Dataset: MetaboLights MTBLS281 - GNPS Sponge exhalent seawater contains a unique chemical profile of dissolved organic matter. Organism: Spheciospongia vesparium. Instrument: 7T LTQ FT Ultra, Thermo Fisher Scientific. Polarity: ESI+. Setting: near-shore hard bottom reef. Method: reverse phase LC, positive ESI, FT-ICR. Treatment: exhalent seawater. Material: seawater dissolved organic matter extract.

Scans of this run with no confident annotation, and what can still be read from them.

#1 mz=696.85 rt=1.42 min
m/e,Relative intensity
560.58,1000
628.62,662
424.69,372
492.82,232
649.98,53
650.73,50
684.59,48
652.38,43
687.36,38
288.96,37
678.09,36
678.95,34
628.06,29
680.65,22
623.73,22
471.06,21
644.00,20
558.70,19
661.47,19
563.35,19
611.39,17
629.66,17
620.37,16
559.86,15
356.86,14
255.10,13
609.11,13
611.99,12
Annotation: Reads as inorganic or metal-containing ion.

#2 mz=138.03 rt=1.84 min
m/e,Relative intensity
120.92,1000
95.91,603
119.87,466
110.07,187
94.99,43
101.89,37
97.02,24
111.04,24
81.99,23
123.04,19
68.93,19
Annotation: Reads as inorganic or metal-containing ion.

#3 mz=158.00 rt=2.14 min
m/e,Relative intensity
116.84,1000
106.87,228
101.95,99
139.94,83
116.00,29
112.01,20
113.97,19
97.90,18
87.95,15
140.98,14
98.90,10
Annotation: Reads as inorganic or metal-containing ion.

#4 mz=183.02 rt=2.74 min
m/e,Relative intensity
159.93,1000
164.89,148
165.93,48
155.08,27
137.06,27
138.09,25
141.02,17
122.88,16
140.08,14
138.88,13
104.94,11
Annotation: Reads as inorganic or metal-containing ion.

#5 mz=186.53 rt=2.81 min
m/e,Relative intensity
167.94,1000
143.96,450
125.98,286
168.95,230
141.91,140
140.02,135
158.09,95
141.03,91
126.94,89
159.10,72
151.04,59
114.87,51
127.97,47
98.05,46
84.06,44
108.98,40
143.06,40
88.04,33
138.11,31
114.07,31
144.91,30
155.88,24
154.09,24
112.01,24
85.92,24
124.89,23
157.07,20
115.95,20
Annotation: Reads as inorganic or metal-containing ion.

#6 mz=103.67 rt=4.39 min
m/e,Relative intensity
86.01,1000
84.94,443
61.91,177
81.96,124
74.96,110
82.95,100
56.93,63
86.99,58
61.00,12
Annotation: Reads as inorganic or metal-containing ion.

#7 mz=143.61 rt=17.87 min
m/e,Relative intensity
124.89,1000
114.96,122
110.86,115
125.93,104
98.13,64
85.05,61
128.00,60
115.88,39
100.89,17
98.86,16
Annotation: Reads as inorganic or metal-containing ion.

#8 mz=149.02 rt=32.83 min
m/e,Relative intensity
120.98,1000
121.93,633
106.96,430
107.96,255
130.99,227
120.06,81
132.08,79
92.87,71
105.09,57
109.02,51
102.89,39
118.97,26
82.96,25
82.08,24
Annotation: Reads as inorganic or metal-containing ion.
